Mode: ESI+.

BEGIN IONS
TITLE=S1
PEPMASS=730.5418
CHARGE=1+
79.055 12 C6H7+
81.070 36 C6H9+
83.086 11 C6H11+
85.101 8 C6H13+
93.070 21 C7H9+
95.086 38 C7H11+
97.101 9 C7H13+
105.070 5 C8H9+
107.086 14 C8H11+
109.101 20 C8H13+
111.118 4 C8H15+
113.000 10 CH6O4P+
119.086 8 C9H11+
121.101 18
123.117 7 C9H15+
134.982 8
135.117 12 C10H15+
169.027 25 C4H10O5P+
261.222 5 C18H29O+
313.272 4
573.489 100 C37H65O4+ (loss of C3H12NO4P)
601.517 71
END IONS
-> Tentative composition C40H77NO8P+. Eluted at 7.3 min.

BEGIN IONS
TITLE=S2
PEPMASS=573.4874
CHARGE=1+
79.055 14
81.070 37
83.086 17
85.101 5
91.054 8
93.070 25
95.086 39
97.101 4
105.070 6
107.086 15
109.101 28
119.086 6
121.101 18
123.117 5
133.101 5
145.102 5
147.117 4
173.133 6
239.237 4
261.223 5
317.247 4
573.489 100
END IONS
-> Formula candidates: C37H65O4+ (97% of fragment height). Assuming C37H65O4+: fragment formulas: 317.247 C21H33O2+, 239.237 C16H31O+, 173.133 C13H17+, 147.117 C11H15+, 145.102 C11H13+, 133.101 C10H13+, 123.117 C9H15+, 119.086 C9H11+, 109.101 C8H13+, 107.086 C8H11+, 105.070 C8H9+, 97.101 C7H13+, 95.086 C7H11+, 93.070 C7H9+, 91.054 C7H7+, 85.101 C6H13+, 83.086 C6H11+, 81.070 C6H9+, 79.055 C6H7+. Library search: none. Eluted at 7.4 min.

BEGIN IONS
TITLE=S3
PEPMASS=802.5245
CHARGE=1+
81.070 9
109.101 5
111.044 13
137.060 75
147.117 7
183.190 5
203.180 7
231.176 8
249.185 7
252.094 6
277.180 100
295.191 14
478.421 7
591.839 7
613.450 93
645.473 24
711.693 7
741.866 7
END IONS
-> Small ions: 147.117 C11H15+, 137.060 C8H9O2+, 111.044 C6H7O2+, 109.101 C8H13+, 81.070 C6H9+. No formula scored well. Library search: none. Eluted at 7.4 min.

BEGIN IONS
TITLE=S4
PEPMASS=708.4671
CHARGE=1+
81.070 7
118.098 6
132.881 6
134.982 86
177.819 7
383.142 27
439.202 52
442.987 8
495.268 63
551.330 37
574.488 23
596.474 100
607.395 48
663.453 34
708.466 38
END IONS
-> Tentative composition C38H69NaO8P+. The selected precursor is its M+1 isotope peak. Eluted at 7.5 min.

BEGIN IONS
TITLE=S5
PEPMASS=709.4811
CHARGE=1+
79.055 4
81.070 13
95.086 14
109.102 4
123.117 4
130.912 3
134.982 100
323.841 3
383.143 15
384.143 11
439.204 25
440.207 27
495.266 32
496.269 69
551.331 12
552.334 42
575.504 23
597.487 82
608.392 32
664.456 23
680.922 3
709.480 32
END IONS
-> C38H71NaO8P+; most likely C38H71O8P as [M+Na]+. No structure assigned. Eluted at 7.5 min.

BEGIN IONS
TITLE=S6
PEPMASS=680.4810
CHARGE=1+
110.089 1
153.891 1
188.874 1
197.024 1
215.092 2
251.050 1
327.079 18 C18H16O4P+
333.967 2
383.141 41 C22H24O4P+
383.191 2
439.204 71 C26H32O4P+
495.266 100 C30H40O4P+ (loss of C12H27N)
551.329 49 C34H48O4P+ (loss of C8H19N)
607.391 47 C38H56O4P+ (loss of C4H11N)
653.528 1
663.455 29 C42H64O4P+ (loss of NH3)
END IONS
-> Likely Tris(2,4-di-tert-butylphenyl)phosphate, CC(C)(C)c1ccc(OP(=O)(Oc2ccc(C(C)(C)C)cc2C(C)(C)C)Oc2ccc(C(C)(C)C)cc2C(C)(C)C)c(C(C)(C)C)c1 (C42H63O4P, [M+NH4]+). Eluted at 7.5 min.
Structure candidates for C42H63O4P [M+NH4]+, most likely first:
  Tris(2,4-di-tert-butylphenyl)phosphate, CC(C)(C)c1ccc(OP(=O)(Oc2ccc(C(C)(C)C)cc2C(C)(C)C)Oc2ccc(C(C)(C)C)cc2C(C)(C)C)c(C(C)(C)C)c1 0.84
  not listed 0.16

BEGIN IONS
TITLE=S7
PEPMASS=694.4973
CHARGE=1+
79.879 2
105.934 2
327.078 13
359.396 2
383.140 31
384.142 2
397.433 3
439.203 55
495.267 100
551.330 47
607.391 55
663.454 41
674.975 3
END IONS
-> Losses from the precursor: CH5N to 663.454. Formula candidates: C43H69NO4P+ (84% of fragment height). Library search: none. Eluted at 7.6 min.

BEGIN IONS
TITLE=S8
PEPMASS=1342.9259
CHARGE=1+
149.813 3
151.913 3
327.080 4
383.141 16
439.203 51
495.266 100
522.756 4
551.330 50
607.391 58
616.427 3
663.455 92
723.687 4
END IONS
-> Tentative composition C84H130NO8P2+. This ion alone may not settle the call. Much of the strong signal is not assigned to this ion. Eluted at 7.6 min.

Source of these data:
Species: Cucumis melo
Instrument: Q Exactive
Treatment: Pseudomonas 1606
Material: stem 3
Dataset: bacterized plants
